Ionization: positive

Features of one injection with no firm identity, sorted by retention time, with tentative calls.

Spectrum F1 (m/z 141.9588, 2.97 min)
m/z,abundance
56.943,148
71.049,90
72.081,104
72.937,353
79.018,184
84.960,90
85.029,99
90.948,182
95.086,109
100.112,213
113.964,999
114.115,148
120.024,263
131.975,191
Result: Reads as iron adduct ion (FeC3H4NO2+).

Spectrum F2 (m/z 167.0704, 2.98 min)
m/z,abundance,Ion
79.054,35,
81.070,32,
84.960,602,
93.070,30,
102.970,84,
105.034,999,C7H5O+ benzoyl
106.037,83,
107.086,46,
109.065,74,C7H9O+
120.081,49,
121.101,31,
123.044,33,
123.081,41,C8H11O+
143.997,31,
Result: [M+H]+ of C9H10O3, probably 2-Hydroxyethyl benzoate, O=C(OCCO)c1ccccc1. Class: Benzene and substituted derivatives.
Structure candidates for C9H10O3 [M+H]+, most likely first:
  2-Hydroxyethyl benzoate, O=C(OCCO)c1ccccc1: 72%
  other: 28%

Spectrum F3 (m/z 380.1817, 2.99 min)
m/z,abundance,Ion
69.034,37,
89.060,45,C4H9O2+
95.085,20,
150.066,49,C7H8N3O+
248.139,999,C13H18N3O2+
249.143,136,
Result: [M+H]+ of C18H25N3O6, probably CCCCCC(=O)Cc1cnc2ccn(C3OC(CO)C(O)C3O)c(=O)n12.
Structure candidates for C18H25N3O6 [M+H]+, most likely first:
  CCCCCC(=O)Cc1cnc2ccn(C3OC(CO)C(O)C3O)c(=O)n12: 75%
  other: 25%

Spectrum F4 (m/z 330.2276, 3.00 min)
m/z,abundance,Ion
133.101,131,C10H13+
144.081,232,
209.117,432,
211.076,146,
225.091,146,
237.091,373,
238.094,293,
249.149,193,C15H21O3+
251.164,271,C15H23O3+
267.159,999,C15H23O4+
268.163,188,
277.179,164,C17H25O3+
311.128,160,
312.131,144,
Result: Tentative composition C17H32NO5+. Class: Prenol lipids.

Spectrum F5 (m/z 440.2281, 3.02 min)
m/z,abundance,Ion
107.049,38,
131.049,37,
161.060,64,C10H9O2+
163.075,202,C10H11O2+
167.070,999,C9H11O3+
168.074,111,
177.091,39,
179.071,40,
181.086,62,C10H13O3+
187.076,31,
193.086,239,C11H13O3+
233.117,50,C14H17O3+
355.154,49,C21H23O5+
405.191,40,C22H29O7+
Result: [M+NH4]+ of C22H30O8; best candidate, uncertain: 5,5'-Dimethoxysecoisolariciresinol, COc1cc(CC(CO)C(CO)Cc2cc(OC)c(O)c(OC)c2)cc(OC)c1O.
Structure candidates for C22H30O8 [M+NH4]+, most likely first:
  5,5'-Dimethoxysecoisolariciresinol, COc1cc(CC(CO)C(CO)Cc2cc(OC)c(O)c(OC)c2)cc(OC)c1O: 53%
  other: 47%

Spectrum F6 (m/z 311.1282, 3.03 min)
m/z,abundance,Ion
99.044,160,C5H7O2+
107.086,161,C8H11+
109.065,150,C7H9O+
125.096,196,C8H13O+
133.101,143,C10H13+
168.102,225,
180.990,403,
211.076,500,C14H11O2+
237.091,999,C16H13O2+
238.094,229,
241.086,138,C15H13O3+
275.107,237,C19H15O2+
293.117,161,C19H17O3+
311.128,230,C19H19O4+ (precursor)
Result: C19H19O4+; most likely C19H18O4 as [M+H]+. No structure assigned.
Structure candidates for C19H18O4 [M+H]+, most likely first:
  O=C1CCc2ccc(O)c(c2)-c2cc(ccc2O)CCC2OC12: 9%
  O=C1C=CC(O)Cc2ccc(O)c(c2)-c2cc(ccc2O)CC1: 7%
  O=C1C=CCCc2ccc(O)c(c2)-c2cc(ccc2O)CC1O: 5%
  O=C1Cc2ccc(O)c(c2)-c2cc(ccc2O)CCCC2OC12: 5%
  other: 74%

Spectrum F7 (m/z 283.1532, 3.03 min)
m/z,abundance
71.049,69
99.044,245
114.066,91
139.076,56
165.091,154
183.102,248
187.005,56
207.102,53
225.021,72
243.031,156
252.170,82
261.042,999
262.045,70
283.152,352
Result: Tentative composition C15H23O5+. A better scan would help confirm this. Some main peaks are unassigned, so the spectrum may be mixed.

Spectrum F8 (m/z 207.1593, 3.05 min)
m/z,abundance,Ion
55.055,142,C4H7+
57.070,241,C4H9+
83.086,73,C6H11+
84.960,55,
89.060,999,C4H9O2+
95.049,84,C6H7O+
101.096,113,C6H13O+
107.086,52,C8H11+
119.086,69,C9H11+
121.101,80,C9H13+
133.086,137,C6H13O3+
149.096,121,
151.097,80,C6H15O4+
163.112,59,
Result: [M+H]+ of C10H22O4, probably Triethylene glycol monobutyl ether, CCCCOCCOCCOCCO.
Structure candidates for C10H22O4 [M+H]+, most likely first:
  Triethylene glycol monobutyl ether, CCCCOCCOCCOCCO: 82%
  other: 18%

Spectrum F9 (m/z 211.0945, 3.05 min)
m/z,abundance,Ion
95.086,225,C7H11+
99.044,280,C5H7O2+
105.034,511,C7H5O+
107.086,293,C8H11+
109.101,400,C8H13+
119.086,252,C9H11+
133.101,289,
135.081,261,C9H11O+
135.117,220,
149.060,999,
151.112,245,
153.091,262,C9H13O2+
179.070,225,
211.094,484,C9H16NaO4+ (precursor)
Result: C9H16NaO4+; most likely C9H16O4 as [M+Na]+. No structure assigned. A better scan would help confirm this.
Structure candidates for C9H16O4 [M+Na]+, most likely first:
  Azelaic acid, O=C(O)CCCCCCCC(=O)O: 9%
  4,6-dihydroxy-3,5,7-trimethyloxepan-2-one, CC1OC(=O)C(C)C(O)C(C)C1O: 3%
  other: 88%

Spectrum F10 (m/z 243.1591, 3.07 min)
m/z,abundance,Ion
71.049,400,C4H7O+
73.065,302,C4H9O+
81.070,336,C6H9+
95.086,268,C7H11+
97.065,272,C6H9O+
99.080,340,C6H11O+
121.101,291,C9H13+
123.081,373,C8H11O+
167.107,255,C10H15O2+
169.086,999,C9H13O3+
183.102,284,C10H15O3+
183.138,342,C11H19O2+
198.186,427,
209.154,450,
Result: C13H23O4+; most likely C13H22O4 as [M+H]+. No structure assigned.

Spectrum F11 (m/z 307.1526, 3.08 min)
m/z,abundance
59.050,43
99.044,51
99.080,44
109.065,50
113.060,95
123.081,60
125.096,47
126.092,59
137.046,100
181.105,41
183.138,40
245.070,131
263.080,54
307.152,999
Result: By mass alone: 137.046 C5H5N4O+, 126.092 C7H12NO+, 125.096 C8H13O+, 123.081 C8H11O+, 113.060 C6H9O2+, 109.065 C7H9O+, 99.080 C6H11O+, 99.044 C5H7O2+, 59.050 C3H7O+.

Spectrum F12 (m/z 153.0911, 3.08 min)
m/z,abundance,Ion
67.055,186,C5H7+
72.937,385,
93.070,353,C7H9+
95.049,355,C6H7O+
95.086,249,C7H11+
107.086,252,C8H11+
109.101,308,C8H13+
111.044,227,C6H7O2+
111.081,344,C7H11O+
113.964,999,
130.017,225,
131.975,261,
135.081,208,C9H11O+
153.091,458,C9H13O2+ (precursor)
Result: C9H13O2+; most likely C9H12O2 as [M+H]+. No structure assigned.
Structure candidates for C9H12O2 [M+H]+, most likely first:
  2-Propenyl 2,4-hexadienoate, C=CCOC(=O)C=CC=CC: 8%
  4-(5-methyl-2-furanyl)-2-butanone, CC(=O)CCc1ccc(C)o1: 3%
  other: 89%

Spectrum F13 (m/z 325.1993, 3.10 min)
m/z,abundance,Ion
59.050,307,C3H7O+
85.065,51,C5H9O+
93.070,75,C7H9+
95.049,52,C6H7O+
99.044,107,C5H7O2+
107.086,53,C8H11+
109.065,62,C7H9O+
113.060,245,C6H9O2+
117.091,82,C6H13O2+
123.081,82,C8H11O+
125.096,57,C8H13O+
261.042,95,
308.176,92,
325.199,999,C16H30NaO5+ (precursor)
Result: Tentative composition C16H30NaO5+. This ion alone may not settle the call.

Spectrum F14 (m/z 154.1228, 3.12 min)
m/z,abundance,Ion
55.055,23,C4H7+
67.055,63,C5H7+
71.086,23,C5H11+
72.937,65,
85.028,27,
90.948,22,
93.070,33,C7H9+
95.049,74,C6H7O+
95.086,140,C7H11+
97.065,26,C6H9O+
109.101,89,C8H13+
113.964,160,
131.975,32,
154.123,999,C9H16NO+ (precursor)
Result: Tentative composition C9H16NO+.
Structure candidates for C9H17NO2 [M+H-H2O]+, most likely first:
  gabapentin, NCC1(CC(=O)O)CCCCC1: 30%
  other: 70%

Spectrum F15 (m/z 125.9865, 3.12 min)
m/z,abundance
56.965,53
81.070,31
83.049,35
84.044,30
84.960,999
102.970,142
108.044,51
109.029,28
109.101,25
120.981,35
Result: Reads as calcium adduct ion (CaC3H4NO2+).
